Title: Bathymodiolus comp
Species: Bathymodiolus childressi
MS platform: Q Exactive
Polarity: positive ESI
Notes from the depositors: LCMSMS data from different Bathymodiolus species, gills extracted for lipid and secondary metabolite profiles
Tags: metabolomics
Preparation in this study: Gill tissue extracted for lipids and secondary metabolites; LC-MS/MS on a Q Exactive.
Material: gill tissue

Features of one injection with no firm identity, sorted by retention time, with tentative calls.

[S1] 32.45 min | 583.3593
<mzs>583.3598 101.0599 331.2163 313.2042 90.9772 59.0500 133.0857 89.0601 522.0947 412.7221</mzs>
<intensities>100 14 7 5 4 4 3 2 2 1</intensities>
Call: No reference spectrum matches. No formula scored well. Low-mass fragments fit 101.0599 C5H9O2+, 89.0601 C4H9O2+.

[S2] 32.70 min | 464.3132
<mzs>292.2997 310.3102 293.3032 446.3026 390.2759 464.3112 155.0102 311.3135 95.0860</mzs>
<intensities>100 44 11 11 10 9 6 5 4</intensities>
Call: Ion formula C23H47NO6P+; adduct and structure open.

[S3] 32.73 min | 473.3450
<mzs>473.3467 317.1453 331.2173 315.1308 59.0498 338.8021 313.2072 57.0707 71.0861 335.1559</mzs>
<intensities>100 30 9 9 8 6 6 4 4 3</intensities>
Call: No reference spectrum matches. No formula scored well. Low-mass fragments fit 71.0861 C5H11+, 59.0498 C3H7O+.

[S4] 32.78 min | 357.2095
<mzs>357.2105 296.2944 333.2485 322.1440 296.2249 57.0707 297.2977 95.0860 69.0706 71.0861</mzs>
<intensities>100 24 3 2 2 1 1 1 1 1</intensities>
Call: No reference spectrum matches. No formula scored well. Low-mass fragments fit 95.0860 C7H11+, 69.0706 C5H9+.

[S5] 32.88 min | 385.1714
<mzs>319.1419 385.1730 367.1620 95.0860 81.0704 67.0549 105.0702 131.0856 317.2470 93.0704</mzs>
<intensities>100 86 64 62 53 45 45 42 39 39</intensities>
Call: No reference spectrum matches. Candidate ion formulas, none certain: C16H25N4O7+ (87% of fragment height). If right, neutral C16H24N4O7, [M+H]+. If C16H25N4O7+: peaks explained: 367.1620 C16H23N4O6+, 319.1419 C15H19N4O4+, 131.0856 C10H11+, 105.0702 C8H9+, 95.0860 C7H11+, 93.0704 C7H9+, 81.0704 C6H9+, 67.0549 C5H7+. Mass differences fit H2O to 367.1620.

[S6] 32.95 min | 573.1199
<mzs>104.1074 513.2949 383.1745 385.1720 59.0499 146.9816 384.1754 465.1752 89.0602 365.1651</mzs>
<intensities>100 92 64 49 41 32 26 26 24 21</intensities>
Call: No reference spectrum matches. No formula scored well. Low-mass fragments fit 104.1074 C5H14NO+, 89.0602 C4H9O2+, 59.0499 C3H7O+.

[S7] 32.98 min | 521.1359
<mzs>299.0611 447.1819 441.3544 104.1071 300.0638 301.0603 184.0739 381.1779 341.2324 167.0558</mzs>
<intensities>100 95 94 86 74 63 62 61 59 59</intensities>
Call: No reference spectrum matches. No formula scored well. Low-mass fragments fit 104.1071 C5H14NO+.

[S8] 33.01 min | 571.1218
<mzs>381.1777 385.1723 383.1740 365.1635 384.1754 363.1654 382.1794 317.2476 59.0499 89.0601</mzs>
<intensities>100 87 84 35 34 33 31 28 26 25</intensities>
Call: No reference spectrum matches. No formula scored well. Low-mass fragments fit 89.0601 C4H9O2+.

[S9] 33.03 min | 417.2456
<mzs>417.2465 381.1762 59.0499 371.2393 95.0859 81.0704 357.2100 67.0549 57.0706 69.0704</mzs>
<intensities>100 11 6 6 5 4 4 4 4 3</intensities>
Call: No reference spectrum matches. No formula scored well. Low-mass fragments fit 95.0859 C7H11+, 81.0704 C6H9+, 69.0704 C5H9+, 67.0549 C5H7+, 59.0499 C3H7O+.

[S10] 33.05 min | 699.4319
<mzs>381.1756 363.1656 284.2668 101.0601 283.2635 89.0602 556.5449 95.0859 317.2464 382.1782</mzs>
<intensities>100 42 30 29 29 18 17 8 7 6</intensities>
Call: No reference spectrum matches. No formula scored well. Low-mass fragments fit 101.0601 C5H9O2+, 95.0859 C7H11+, 89.0602 C4H9O2+.

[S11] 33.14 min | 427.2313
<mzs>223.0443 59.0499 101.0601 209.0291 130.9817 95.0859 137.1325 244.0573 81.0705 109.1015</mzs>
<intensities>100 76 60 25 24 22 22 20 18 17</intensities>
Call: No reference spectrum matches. No formula scored well. Low-mass fragments fit 137.1325 C10H17+, 109.1015 C8H13+, 101.0601 C5H9O2+, 95.0859 C7H11+, 81.0705 C6H9+.

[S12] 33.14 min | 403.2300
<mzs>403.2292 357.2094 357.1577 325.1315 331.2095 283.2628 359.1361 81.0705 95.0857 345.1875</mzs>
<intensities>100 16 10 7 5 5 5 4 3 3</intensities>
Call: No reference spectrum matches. No formula scored well. Low-mass fragments fit 95.0857 C7H11+, 81.0705 C6H9+.

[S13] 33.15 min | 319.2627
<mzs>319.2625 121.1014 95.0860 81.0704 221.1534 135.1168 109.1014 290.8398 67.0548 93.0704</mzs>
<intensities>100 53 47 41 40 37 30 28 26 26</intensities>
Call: Tentatively the lipid FA 21:4 (C21H34O2, [M+H]+).
Annotated peaks: 67.0548 C5H7+ | 81.0704 C6H9+ | 93.0704 C7H9+ | 95.0860 C7H11+ | 109.1014 C8H13+ | 121.1014 C9H13+ | 135.1168 C10H15+ | 221.1534 C14H21O2+ | 319.2625 C21H35O2+ (precursor)

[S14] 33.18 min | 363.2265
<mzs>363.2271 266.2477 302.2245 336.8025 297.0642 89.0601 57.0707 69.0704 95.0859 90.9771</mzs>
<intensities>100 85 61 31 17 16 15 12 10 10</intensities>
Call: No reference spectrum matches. No formula scored well. Low-mass fragments fit 95.0859 C7H11+, 89.0601 C4H9O2+, 69.0704 C5H9+.

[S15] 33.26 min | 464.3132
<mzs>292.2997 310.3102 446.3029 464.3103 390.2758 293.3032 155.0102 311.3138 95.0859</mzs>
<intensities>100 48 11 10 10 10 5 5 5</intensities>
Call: Likely formula C23H46NO6P ([M+H]+, ion C23H47NO6P+).

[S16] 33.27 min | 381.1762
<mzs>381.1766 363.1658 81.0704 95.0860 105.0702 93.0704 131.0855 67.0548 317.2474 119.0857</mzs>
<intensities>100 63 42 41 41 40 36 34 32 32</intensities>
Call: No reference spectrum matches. Candidate ion formulas, none certain: C16H29O10+ (82% of fragment height). If right, neutral C16H28O10, [M+H]+. If C16H29O10+: peaks explained: 363.1658 C16H27O9+, 131.0855 C10H11+, 119.0857 C9H11+, 105.0702 C8H9+, 95.0860 C7H11+, 93.0704 C7H9+, 81.0704 C6H9+, 67.0548 C5H7+. Mass differences fit H2O to 363.1658.

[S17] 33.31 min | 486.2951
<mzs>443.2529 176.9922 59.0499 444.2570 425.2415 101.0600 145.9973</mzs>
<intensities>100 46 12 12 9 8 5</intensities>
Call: Ion formula C23H46NNaO6P+; adduct and structure open.

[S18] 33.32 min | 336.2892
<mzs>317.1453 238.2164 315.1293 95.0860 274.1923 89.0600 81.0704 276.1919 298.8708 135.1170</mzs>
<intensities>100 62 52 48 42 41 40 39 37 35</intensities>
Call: Ion formula probably C21H38NO2+.
Annotated peaks: 81.0704 C6H9+ | 95.0860 C7H11+ | 135.1170 C10H15+ | 238.2164 C15H28NO+

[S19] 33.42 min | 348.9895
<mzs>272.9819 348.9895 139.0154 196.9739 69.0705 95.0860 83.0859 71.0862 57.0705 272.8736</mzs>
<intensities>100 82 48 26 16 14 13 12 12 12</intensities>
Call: Likely Tris(1-chloro-2-propyl)phosphate, CC(CCl)OP(=O)(OC(C)CCl)OC(C)CCl or a close isomer (C9H18Cl3O4P, [M+Na]+).
Ranked candidates for C9H18Cl3O4P [M+Na]+: Tris(1-chloro-2-propyl)phosphate, CC(CCl)OP(=O)(OC(C)CCl)OC(C)CCl 29% | Tris(3-chloropropyl) phosphate, O=P(OCCCCl)(OCCCCl)OCCCCl 5% | bis(1-chloropropan-2-yl) 2-chloropropyl phosphate, CC(Cl)COP(=O)(OC(C)CCl)OC(C)CCl 4% | Tris(2-chloropropyl) phosphate, CC(Cl)COP(=O)(OCC(C)Cl)OCC(C)Cl 3% | none of these 59%
Annotated peaks: 57.0705 C4H9+ | 69.0705 C5H9+ | 71.0862 C5H11+ | 83.0859 C6H11+ | 95.0860 C7H11+ | 272.9819 C6H13Cl2NaO4P+ | 348.9895 C9H18Cl3NaO4P+ (precursor)

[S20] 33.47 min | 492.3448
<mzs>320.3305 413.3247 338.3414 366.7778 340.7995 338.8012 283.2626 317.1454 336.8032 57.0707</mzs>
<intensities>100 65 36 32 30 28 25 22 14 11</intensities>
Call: Ion formula C25H51NO6P+; adduct and structure open.

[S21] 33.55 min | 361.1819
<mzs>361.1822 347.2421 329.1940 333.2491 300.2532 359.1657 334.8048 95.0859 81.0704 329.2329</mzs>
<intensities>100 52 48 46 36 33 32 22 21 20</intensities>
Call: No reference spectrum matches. No formula scored well. Low-mass fragments fit 95.0859 C7H11+, 81.0704 C6H9+.

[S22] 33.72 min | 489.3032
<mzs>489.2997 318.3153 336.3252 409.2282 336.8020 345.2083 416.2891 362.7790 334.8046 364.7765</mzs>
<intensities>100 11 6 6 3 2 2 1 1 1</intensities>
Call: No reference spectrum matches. No formula scored well.

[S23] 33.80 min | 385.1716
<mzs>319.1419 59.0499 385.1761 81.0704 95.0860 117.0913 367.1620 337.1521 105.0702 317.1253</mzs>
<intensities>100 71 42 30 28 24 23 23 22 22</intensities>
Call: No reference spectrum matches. No formula scored well. Mass differences fit H2O to 367.1620. Low-mass fragments fit 117.0913 C6H13O2+, 105.0702 C8H9+, 95.0860 C7H11+, 81.0704 C6H9+.

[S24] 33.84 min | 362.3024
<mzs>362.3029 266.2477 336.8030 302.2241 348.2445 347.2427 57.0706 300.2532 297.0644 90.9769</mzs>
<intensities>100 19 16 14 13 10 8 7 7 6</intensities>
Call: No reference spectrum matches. No formula scored well.

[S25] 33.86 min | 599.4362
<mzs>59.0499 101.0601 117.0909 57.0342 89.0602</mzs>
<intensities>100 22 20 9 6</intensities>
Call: Tentatively CC(O)COC(C)COC(C)COC(C)COC(C)COCC(C)OCC(C)OCC(C)OCC(C)OCC(C)O or a related isomer (C30H62O11, [M+H]+). Likely class: Organooxygen compounds.
Ranked candidates for C30H62O11 [M+H]+: PPG (10), CC(O)COC(C)COC(C)COC(C)COC(C)COC(C)COC(C)COC(C)COC(C)COC(C)CO 30% | CC(O)COC(C)COC(C)COC(C)COC(C)COCC(C)OCC(C)OCC(C)OCC(C)OCC(C)O 13% | none of these 57%
Annotated peaks: 57.0342 C3H5O+ | 59.0499 C3H7O+ | 89.0602 C4H9O2+ | 101.0601 C5H9O2+ | 117.0909 C6H13O2+

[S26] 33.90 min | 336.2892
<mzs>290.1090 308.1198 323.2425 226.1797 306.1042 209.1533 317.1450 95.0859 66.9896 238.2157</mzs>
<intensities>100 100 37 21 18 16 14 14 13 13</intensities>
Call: Ion formula probably C21H38NO2+. This scan alone may not settle the call. Some main peaks are unassigned, so the spectrum may be mixed.

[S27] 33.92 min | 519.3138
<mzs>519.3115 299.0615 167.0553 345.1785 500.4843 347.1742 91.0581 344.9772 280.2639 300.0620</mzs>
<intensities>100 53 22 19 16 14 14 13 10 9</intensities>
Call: Reads as siloxane background ion. This scan alone may not settle the call.

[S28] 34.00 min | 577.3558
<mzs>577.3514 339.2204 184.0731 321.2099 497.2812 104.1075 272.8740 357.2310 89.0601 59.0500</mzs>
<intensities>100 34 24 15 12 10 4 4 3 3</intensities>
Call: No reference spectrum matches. No formula scored well. Low-mass fragments fit 104.1075 C5H14NO+, 89.0601 C4H9O2+.

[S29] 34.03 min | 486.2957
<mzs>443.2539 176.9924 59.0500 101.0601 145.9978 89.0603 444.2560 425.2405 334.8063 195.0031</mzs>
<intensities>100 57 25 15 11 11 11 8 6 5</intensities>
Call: Probably LPE O-18:2, C23H46NO6P, as [M+Na]+.
Annotated peaks: 59.0500 C3H7O+ | 101.0601 C5H9O2+ | 145.9978 C2H6NNaO3P+ | 176.9924 C3H7NaO5P+ | 195.0031 C3H9NaO6P+ | 443.2539 C21H41NaO6P+

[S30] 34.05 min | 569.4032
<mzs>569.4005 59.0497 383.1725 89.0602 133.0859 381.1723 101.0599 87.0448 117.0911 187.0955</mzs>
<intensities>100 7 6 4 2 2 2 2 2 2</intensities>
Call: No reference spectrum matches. No formula scored well. Low-mass fragments fit 133.0859 C6H13O3+, 117.0911 C6H13O2+, 101.0599 C5H9O2+, 89.0602 C4H9O2+, 87.0448 C4H7O2+, 59.0497 C3H7O+.
